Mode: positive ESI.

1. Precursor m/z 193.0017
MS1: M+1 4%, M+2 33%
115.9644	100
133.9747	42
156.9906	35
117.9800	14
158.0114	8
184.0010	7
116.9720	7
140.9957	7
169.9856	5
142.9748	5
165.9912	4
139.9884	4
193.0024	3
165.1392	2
Reads as inorganic or metal-containing ion. RT 0.2 min. Energy setting: 35.

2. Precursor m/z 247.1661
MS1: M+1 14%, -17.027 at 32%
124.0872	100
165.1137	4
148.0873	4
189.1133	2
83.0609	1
Ion formula probably C12H19N6+. This scan alone may not settle the call. RT 0.2 min. Energy setting: 35.
Annotated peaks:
  124.0872 C6H10N3+
  148.0873 C8H10N3+ (C4H9N3 lost)
  165.1137 C8H13N4+ (C4H6N2 lost)

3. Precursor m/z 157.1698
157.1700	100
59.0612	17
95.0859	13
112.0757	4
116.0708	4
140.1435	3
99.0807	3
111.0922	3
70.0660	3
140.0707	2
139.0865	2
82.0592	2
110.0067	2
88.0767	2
Composition C9H21N2+; not identified further. This scan alone may not settle the call. The spectrum may be mixed. RT 0.2 min. Energy setting: 35.

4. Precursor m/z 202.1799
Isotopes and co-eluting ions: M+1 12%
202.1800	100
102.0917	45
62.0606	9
Likely 4-Hydroxy-1-(2-hydroxyethyl)-2,2,6,6-tetramethylpiperidine, CC1(C)CC(O)CC(C)(C)N1CCO or a close isomer (C11H23NO2, [M+H]+). RT 0.2 min. Energy setting: 35.
Possible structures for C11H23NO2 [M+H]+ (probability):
  4-Hydroxy-1-(2-hydroxyethyl)-2,2,6,6-tetramethylpiperidine, CC1(C)CC(O)CC(C)(C)N1CCO, p=0.28
  other, p=0.72
Annotated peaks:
  62.0606 C2H8NO+
  102.0917 C5H12NO+
  202.1800 C11H24NO2+ (precursor)

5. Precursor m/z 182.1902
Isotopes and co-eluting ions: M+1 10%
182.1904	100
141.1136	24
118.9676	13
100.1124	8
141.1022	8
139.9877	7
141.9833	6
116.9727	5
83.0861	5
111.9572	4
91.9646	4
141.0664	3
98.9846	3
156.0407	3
Ion formula probably C12H24N+. RT 0.3 min. Energy setting: 35.

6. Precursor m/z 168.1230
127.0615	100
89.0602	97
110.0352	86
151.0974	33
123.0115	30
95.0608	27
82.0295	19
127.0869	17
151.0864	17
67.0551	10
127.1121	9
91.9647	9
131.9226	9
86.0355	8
Composition C6H18NO4+; not identified further. The spectrum may be mixed. RT 0.3 min. Energy setting: 35.

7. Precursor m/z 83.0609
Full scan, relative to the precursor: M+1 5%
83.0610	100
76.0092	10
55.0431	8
Composition C4H7N2+; not identified further. Possibly formed in the source. RT 0.4 min. Energy setting: 35.

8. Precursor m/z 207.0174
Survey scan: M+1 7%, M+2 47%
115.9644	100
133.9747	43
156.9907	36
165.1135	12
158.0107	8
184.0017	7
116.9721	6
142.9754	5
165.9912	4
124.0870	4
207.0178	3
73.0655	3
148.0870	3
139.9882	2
Reads as inorganic or metal-containing ion. RT 0.5 min. Energy setting: 35.

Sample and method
This injection: blank or medium control
Accession: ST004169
